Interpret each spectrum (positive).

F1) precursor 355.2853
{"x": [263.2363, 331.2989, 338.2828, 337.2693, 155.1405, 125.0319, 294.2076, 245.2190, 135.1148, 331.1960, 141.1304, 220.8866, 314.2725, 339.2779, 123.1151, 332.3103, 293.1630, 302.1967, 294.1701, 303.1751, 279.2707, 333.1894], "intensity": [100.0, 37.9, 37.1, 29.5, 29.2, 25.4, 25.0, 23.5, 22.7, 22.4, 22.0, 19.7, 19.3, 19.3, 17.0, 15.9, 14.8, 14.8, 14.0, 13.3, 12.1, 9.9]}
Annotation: Tentatively the lipid MG 18:2 (C21H38O4, [M+H]+). Some main peaks are unassigned, so the spectrum may be mixed. tR 345 s.

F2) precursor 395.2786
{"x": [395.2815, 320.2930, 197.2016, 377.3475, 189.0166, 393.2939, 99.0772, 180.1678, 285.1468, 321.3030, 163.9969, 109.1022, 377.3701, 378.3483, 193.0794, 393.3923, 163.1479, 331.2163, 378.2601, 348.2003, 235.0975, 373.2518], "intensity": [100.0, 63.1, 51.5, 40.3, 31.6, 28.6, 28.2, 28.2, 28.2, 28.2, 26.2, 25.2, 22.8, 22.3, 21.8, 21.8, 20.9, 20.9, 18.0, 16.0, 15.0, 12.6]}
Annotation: Low-mass fragments fit 163.1479 C12H19+, 109.1022 C8H13+. No formula scored well. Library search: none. tR 342 s.

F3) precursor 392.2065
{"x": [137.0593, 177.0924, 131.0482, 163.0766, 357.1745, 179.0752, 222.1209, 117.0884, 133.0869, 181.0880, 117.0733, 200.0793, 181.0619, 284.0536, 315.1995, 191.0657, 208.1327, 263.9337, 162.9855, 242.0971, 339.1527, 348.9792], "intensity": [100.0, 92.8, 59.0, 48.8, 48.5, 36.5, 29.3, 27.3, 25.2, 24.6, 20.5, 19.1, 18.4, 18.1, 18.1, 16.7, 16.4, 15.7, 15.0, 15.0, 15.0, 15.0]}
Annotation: The ion is C21H30NO6+. tR 237 s.

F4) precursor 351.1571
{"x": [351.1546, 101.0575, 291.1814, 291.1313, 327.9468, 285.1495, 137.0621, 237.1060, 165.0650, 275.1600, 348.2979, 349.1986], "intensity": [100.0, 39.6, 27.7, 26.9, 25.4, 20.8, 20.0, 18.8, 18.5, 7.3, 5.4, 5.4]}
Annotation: Best ion formula, uncertain: C20H24NaO4+. This ion alone may not settle the call. tR 299 s.

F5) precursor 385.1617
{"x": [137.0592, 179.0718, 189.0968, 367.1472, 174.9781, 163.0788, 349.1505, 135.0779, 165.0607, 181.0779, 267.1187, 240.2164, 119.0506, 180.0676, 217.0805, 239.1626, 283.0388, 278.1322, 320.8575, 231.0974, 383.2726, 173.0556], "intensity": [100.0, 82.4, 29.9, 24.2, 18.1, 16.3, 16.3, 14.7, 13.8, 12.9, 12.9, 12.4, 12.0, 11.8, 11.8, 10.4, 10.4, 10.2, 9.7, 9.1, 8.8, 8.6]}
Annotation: Best ion formula, uncertain: C22H25O6+. This scan alone may not settle the call. tR 316 s.

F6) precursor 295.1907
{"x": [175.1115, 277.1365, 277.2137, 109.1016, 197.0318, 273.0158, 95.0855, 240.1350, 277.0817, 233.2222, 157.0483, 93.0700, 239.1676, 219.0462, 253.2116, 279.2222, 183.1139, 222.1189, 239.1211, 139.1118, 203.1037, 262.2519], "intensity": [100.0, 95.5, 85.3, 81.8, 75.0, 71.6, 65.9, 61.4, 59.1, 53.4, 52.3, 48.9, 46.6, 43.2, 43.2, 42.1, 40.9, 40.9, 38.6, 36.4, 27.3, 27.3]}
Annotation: Low-mass fragments fit 109.1016 C8H13+, 95.0855 C7H11+, 93.0700 C7H9+. No formula scored well. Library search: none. tR 311 s.

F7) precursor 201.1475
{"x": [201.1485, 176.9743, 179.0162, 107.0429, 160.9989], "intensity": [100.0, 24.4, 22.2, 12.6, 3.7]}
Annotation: Best ion formula, uncertain: C11H21O3+. This ion alone may not settle the call. tR 259 s.

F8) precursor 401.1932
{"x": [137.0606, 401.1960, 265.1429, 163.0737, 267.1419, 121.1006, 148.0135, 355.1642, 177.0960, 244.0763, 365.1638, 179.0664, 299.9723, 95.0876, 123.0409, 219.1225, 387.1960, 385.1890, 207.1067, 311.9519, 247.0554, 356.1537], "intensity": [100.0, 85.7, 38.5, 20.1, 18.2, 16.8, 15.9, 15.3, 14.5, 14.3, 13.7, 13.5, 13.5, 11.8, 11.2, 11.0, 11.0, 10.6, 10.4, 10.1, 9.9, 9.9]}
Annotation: Best ion formula, uncertain: C21H30NaO6+. tR 305 s.

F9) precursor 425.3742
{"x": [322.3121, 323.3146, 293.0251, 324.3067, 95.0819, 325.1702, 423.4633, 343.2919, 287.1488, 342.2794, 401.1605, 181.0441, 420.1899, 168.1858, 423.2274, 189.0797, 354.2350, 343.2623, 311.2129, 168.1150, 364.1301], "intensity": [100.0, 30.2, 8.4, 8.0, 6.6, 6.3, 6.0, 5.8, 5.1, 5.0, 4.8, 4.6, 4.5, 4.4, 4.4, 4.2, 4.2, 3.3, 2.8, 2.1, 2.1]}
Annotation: [M+H]+ of C25H48N2O3; a weak lead is CCCCCCCCC=CCCCCCCCC(=O)NCCC[N+](C)(C)CC(=O)[O-] or something close to it. This scan alone may not settle the call. tR 360 s.
Structure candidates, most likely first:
- CCCCCCCCC=CCCCCCCCC(=O)NCCC[N+](C)(C)CC(=O)[O-] as [M+H]+ (52%)
- CCCCCCCCC=CCCCCCCCC(=O)NCCC[N+](C)(C)CC(=O)O as [M]+ (7%)
- none of these (41%)

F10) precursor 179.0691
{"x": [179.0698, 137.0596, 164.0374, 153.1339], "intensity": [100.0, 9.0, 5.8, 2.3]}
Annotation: Losses from the precursor: C2H2O to 137.0596. Best ion formula, uncertain: C10H11O3+. tR 296 s.
Structure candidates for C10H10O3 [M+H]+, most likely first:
- 4-Acetylphenyl acetate, CC(=O)Oc1ccc(C(C)=O)cc1 (30%)
- none of these (70%)

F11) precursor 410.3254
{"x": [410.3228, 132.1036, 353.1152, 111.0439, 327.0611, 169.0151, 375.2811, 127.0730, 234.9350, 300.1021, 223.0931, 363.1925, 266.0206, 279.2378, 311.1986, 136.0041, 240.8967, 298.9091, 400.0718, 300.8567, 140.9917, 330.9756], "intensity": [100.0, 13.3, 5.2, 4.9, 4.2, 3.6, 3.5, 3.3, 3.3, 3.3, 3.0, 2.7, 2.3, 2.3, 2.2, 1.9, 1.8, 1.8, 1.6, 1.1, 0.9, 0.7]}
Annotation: Best ion formula, uncertain: C24H44NO4+. This scan alone may not settle the call. tR 358 s.

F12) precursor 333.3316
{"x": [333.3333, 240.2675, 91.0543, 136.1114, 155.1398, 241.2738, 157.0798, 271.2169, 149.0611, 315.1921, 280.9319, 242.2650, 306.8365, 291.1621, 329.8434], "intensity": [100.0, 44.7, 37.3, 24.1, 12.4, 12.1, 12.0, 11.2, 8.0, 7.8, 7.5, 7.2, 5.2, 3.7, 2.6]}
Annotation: Best ion formula, uncertain: C23H42N+. What was isolated is the M+1 isotope of that ion. tR 359 s.

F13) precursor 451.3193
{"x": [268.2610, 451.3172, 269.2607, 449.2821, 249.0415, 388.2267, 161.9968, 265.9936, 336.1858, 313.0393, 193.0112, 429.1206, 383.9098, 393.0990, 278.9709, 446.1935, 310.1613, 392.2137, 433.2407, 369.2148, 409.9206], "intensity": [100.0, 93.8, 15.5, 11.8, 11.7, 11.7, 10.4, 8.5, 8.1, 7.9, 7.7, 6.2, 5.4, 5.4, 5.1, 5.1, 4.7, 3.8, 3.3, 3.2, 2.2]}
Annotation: Best ion formula, uncertain: C22H47N2O5S+. This scan alone may not settle the call. tR 316 s.

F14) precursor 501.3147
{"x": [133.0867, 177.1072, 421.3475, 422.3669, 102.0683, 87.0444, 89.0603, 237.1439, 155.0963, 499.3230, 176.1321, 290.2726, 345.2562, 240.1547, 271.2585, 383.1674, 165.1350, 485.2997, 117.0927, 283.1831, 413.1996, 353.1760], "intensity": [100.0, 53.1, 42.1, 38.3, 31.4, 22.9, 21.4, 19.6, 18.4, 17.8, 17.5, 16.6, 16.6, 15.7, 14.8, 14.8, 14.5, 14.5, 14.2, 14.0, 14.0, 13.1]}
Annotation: Losses from the precursor: HPO3 to 421.3475. Low-mass fragments fit 89.0603 C4H9O2+, 87.0444 C4H7O2+. Possible markers: 89.0603 (polyethylene glycol unit). No formula scored well. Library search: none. tR 388 s.

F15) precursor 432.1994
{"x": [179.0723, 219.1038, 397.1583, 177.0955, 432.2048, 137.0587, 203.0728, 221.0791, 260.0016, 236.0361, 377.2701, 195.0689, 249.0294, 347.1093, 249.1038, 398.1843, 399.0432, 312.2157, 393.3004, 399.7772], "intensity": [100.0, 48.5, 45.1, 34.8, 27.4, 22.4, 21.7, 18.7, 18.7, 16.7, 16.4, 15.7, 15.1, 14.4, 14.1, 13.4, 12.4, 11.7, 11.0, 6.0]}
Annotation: Best ion formula, uncertain: C23H30NO7+. This scan alone may not settle the call. tR 288 s.

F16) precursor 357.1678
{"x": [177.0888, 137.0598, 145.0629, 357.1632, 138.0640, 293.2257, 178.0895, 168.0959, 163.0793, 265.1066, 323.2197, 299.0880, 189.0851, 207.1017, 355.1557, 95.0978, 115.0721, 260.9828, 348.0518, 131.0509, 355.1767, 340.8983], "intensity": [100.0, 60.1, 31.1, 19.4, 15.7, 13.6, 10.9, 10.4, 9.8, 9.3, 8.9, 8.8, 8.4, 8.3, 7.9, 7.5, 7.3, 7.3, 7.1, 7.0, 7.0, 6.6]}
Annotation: Best ion formula, uncertain: C21H25O5+. Some main peaks are unassigned, so the spectrum may be mixed. tR 237 s.

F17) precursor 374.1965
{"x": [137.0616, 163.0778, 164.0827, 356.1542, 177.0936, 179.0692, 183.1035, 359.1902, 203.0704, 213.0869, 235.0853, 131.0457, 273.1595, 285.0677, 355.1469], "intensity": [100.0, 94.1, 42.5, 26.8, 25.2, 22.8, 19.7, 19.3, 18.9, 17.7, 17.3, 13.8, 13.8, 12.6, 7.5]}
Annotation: Best ion formula, uncertain: C21H28NO5+. Some main peaks are unassigned, so the spectrum may be mixed. tR 278 s.

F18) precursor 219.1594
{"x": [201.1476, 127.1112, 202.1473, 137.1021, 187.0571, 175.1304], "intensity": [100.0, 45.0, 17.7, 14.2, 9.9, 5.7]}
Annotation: Tentatively the lipid MG 8:0 (C11H22O4, [M+H]+). tR 259 s.

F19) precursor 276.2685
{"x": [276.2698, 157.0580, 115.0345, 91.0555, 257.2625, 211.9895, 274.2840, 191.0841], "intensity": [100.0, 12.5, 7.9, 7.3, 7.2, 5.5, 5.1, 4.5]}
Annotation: Best ion formula, uncertain: C19H34N+. tR 307 s.

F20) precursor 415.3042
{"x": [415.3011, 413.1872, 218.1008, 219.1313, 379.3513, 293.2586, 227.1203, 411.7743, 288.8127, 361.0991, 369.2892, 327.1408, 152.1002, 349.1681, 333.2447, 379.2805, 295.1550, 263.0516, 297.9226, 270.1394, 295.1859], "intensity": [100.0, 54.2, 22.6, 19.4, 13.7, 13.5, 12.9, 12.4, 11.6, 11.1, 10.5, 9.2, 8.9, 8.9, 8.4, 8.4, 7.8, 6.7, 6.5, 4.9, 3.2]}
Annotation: Best ion formula, uncertain: C21H44NaO6+. This ion alone may not settle the call. Some main peaks are unassigned, so the spectrum may be mixed. tR 377 s.

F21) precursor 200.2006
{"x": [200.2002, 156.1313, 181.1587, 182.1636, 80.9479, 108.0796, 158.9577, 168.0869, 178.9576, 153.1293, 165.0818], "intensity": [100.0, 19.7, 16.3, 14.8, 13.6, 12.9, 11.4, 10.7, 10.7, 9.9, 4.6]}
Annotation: Best ion formula, uncertain: C12H26NO+. tR 340 s.

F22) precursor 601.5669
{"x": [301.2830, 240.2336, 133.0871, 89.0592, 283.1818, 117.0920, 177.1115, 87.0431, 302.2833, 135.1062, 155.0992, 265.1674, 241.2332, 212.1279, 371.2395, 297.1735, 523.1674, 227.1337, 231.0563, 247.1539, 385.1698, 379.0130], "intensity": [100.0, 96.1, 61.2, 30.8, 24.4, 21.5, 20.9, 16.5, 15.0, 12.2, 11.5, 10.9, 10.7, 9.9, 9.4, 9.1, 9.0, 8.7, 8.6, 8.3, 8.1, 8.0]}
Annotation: Best ion formula, uncertain: C34H73N4O4+. This scan alone may not settle the call. tR 287 s.
Structure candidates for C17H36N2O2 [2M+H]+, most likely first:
- lauramidopropyl dimethylamine oxide, CCCCCCCCCCCC(=O)NCCC[N+](C)(C)[O-] (30%)
- 1-(dodecanoylamino)-N,N-dimethylpropan-1-amine oxide, CCCCCCCCCCCC(=O)NC(CC)[N+](C)(C)[O-] (3%)
- none of these (67%)

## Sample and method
Sample origin: Homo sapiens
Instrument: maXis
Preparation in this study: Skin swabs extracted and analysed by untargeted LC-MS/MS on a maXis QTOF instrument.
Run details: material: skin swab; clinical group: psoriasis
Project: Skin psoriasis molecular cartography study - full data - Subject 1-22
